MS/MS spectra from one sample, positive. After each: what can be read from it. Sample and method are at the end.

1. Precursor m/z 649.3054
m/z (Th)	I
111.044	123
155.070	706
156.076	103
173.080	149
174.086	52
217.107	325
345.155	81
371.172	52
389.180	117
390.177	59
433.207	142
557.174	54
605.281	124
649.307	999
Tentative composition C30H49O15+. Another ion of the same compound would help confirm this. Estimated probability 0.90. Observed at 5.0 min.
Fragment ions: 111.044 C6H7O2+; 155.070 C8H11O3+; 173.080 C8H13O4+; 217.107 C10H17O5+; 345.155 C16H25O8+; 371.172 C18H27O8+; 389.180 C18H29O9+; 433.207 C20H33O10+; 605.281 C28H45O14+; 649.307 precursor

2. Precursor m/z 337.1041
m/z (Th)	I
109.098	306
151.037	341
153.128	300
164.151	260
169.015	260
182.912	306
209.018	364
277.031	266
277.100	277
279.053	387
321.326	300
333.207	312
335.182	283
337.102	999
Tentative composition C18H18NaO5+. Another ion of the same compound would help confirm this. Much of the strong signal is not assigned to this ion. Observed at 3.3 min.

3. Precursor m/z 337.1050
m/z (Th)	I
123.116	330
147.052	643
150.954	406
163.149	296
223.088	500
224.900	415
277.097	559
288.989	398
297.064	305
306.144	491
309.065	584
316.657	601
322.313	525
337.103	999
Tentative composition C18H18NaO5+. Another ion of the same compound would help confirm this. Much of the strong signal is not assigned to this ion. Observed at 4.7 min.

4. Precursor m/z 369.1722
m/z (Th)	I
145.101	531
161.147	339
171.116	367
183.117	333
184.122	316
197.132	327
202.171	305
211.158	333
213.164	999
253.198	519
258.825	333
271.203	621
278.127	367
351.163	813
[M+H]+ of C19H28O5S; a weak lead is dehydroepiandrosterone sulfate, CC12CCC3C(CC=C4CC(OS(=O)(=O)O)CCC43C)C1CCC2=O or something close to it. Estimated probability 0.55. Observed at 4.2 min.
Candidates for C19H28O5S [M+H]+, with the chance of each: dehydroepiandrosterone sulfate, CC12CCC3C(CC=C4CC(OS(=O)(=O)O)CCC43C)C1CCC2=O, p=0.25; CC1CC2C(CC=C3CC(OS(=O)(=O)O)CCC32C)C2CCC(=O)C12, p=0.10; other, p=0.65
Fragment ions: 145.101 C11H13+; 171.116 C13H15+; 183.117 C14H15+; 197.132 C15H17+; 213.164 C16H21+; 253.198 C16H29S+; 271.203 C19H27O+; 351.163 C19H27O4S+

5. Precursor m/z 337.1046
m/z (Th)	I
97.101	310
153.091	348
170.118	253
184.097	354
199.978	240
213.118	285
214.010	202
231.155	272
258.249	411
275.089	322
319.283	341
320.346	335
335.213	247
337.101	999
Tentative composition C18H18NaO5+. Another ion of the same compound would help confirm this. Much of the strong signal is not assigned to this ion. Observed at 4.4 min.

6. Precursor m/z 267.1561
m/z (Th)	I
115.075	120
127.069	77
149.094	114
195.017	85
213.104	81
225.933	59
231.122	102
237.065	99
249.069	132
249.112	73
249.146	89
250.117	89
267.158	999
Tentative composition C13H24NaO4+. Another ion of the same compound would help confirm this. Observed at 3.0 min.

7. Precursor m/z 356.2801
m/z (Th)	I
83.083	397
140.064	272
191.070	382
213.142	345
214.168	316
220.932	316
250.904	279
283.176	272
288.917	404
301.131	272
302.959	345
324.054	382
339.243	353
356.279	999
Tentative composition C20H38NO4+. A better scan would help confirm this. Much of the strong signal is not assigned to this ion. Observed at 5.1 min.

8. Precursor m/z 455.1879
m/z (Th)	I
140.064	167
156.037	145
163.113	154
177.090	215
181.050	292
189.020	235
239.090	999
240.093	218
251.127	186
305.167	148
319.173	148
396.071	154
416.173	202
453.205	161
Tentative composition C20H32NaO10+. Another ion of the same compound would help confirm this. Estimated probability 0.76. Observed at 2.9 min.
Fragment ions: 177.090 C11H13O2+; 181.050 C9H9O4+

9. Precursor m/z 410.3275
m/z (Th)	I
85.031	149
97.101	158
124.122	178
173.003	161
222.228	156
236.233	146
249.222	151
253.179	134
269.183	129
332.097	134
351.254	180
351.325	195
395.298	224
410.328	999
Tentative composition C24H44NO4+. A better scan would help confirm this. Observed at 6.0 min.

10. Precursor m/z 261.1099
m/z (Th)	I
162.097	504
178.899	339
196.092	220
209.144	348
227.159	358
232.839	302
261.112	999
Tentative composition C13H18NaO4+. A better scan would help confirm this. Much of the strong signal is not assigned to this ion. Observed at 4.1 min.

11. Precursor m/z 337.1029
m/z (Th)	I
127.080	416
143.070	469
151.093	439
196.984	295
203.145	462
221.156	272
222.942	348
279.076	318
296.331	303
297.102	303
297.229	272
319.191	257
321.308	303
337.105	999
Tentative composition C18H18NaO5+. Another ion of the same compound would help confirm this. Much of the strong signal is not assigned to this ion. Observed at 4.7 min.

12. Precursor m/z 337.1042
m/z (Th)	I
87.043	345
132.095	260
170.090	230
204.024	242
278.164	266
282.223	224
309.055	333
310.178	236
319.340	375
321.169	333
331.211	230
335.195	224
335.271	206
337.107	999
Tentative composition C18H18NaO5+. Another ion of the same compound would help confirm this. Much of the strong signal is not assigned to this ion. Observed at 4.0 min.

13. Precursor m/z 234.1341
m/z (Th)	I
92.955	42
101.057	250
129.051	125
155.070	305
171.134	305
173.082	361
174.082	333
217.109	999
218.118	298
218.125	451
Composition C10H20NO5+; not identified further. A better scan would help confirm this. Observed at 4.0 min.

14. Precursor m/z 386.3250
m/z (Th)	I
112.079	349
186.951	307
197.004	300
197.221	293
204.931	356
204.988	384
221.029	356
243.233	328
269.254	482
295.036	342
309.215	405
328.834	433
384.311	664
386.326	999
Tentative composition C22H44NO4+. A better scan would help confirm this. Much of the strong signal is not assigned to this ion. Observed at 5.9 min.

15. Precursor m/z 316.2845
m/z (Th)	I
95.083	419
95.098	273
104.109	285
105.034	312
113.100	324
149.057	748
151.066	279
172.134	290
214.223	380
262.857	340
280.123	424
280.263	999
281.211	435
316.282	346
Tentative composition C18H38NO3+. Much of the strong signal is not assigned to this ion. Observed at 5.0 min.

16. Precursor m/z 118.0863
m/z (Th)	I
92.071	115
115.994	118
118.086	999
Tentative composition C5H12NO2+. A better scan would help confirm this. Observed at 4.6 min.

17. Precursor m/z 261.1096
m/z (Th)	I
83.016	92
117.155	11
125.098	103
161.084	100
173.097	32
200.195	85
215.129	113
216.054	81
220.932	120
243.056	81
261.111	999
Tentative composition C13H18NaO4+. A better scan would help confirm this. Observed at 4.3 min.

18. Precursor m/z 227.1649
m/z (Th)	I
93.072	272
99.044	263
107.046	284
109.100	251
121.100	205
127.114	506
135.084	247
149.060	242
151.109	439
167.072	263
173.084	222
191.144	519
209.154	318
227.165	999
Ion C13H23O3+, likely [M+H]+ of C13H22O3; structure open. Much of the strong signal is not assigned to this ion. Observed at 3.0 min.

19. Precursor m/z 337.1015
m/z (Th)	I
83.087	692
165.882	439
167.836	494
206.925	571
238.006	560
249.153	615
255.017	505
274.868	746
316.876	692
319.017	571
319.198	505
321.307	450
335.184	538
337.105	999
Tentative composition C18H18NaO5+. Another ion of the same compound would help confirm this. Much of the strong signal is not assigned to this ion. Observed at 3.6 min.

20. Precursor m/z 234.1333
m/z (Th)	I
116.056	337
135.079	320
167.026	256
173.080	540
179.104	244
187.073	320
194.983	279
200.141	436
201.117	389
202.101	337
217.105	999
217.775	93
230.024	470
Composition C10H20NO5+; not identified further. A better scan would help confirm this. Much of the strong signal is not assigned to this ion. Observed at 3.8 min.

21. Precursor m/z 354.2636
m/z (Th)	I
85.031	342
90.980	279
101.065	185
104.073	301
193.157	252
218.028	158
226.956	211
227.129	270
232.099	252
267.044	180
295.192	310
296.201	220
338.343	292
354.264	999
Tentative composition C20H36NO4+. A better scan would help confirm this. Much of the strong signal is not assigned to this ion. Observed at 4.8 min.

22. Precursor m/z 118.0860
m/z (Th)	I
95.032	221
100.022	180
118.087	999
Composition C5H12NO2+; not identified further. Observed at 3.9 min.

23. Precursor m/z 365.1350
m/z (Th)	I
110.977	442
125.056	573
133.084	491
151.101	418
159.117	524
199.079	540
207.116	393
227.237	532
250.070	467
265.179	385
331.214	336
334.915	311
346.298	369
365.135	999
Tentative composition C20H22NaO5+. Another ion of the same compound would help confirm this. Much of the strong signal is not assigned to this ion. Observed at 2.7 min.

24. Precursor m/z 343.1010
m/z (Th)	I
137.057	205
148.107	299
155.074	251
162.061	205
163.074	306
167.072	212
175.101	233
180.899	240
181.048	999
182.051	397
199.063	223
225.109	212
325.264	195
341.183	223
Tentative composition C15H19O9+. A better scan would help confirm this. Much of the strong signal is not assigned to this ion. Observed at 3.0 min.

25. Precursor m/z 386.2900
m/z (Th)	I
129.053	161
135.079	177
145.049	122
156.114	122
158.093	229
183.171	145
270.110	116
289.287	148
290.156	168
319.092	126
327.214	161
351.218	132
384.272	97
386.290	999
Tentative composition C21H40NO5+. A better scan would help confirm this. Observed at 4.9 min.

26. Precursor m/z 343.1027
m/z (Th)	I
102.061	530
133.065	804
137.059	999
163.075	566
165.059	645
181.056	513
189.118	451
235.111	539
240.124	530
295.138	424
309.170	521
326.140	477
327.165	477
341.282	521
Tentative composition C15H19O9+. A better scan would help confirm this. Much of the strong signal is not assigned to this ion. Observed at 3.0 min.

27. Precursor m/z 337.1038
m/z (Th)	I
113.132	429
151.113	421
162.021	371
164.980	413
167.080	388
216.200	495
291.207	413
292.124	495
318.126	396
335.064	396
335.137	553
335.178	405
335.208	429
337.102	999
Tentative composition C18H18NaO5+. Another ion of the same compound would help confirm this. Much of the strong signal is not assigned to this ion. Observed at 3.6 min.

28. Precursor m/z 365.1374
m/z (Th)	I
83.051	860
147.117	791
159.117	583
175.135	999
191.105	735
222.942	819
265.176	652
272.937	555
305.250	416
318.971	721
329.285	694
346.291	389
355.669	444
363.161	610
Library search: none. No formula scored well. Small ions: 159.117 C12H15+, 147.117 C11H15+. Observed at 5.9 min.

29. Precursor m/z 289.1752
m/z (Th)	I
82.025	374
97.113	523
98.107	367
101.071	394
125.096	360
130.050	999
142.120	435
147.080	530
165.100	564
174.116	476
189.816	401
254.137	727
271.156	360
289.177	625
Composition C13H25N2O5+; not identified further. A better scan would help confirm this. Observed at 2.8 min.

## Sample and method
Sample origin: Homo sapiens
MS platform: maXis
Run details: treatment: personal products resumed; clinical group: healthy; time: week 8; method: C18 positive ESI, maXis Q-TOF; material: skin swab, Armpit
Project: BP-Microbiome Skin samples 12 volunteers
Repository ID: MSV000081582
